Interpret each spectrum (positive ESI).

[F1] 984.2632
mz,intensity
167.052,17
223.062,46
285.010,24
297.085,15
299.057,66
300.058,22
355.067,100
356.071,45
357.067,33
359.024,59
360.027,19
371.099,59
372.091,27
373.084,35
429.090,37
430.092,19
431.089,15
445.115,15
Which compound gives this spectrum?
Reads as siloxane background ion. This scan alone may not settle the call. Retention 11.4 min.

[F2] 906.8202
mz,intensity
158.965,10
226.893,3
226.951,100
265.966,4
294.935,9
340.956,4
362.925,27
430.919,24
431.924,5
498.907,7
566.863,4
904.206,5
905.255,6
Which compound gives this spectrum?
Reads as salt cluster ion (C13H13O26Na14+). Retention 11.6 min.

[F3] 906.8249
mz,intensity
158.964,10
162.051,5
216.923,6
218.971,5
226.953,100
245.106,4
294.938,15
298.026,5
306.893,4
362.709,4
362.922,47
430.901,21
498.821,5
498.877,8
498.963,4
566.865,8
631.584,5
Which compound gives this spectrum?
Reads as salt cluster ion (C13H13O26Na14+). This scan alone may not settle the call. Retention 11.7 min.

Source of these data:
Source given for the study: animalia
Acquired on: maXis
Preparation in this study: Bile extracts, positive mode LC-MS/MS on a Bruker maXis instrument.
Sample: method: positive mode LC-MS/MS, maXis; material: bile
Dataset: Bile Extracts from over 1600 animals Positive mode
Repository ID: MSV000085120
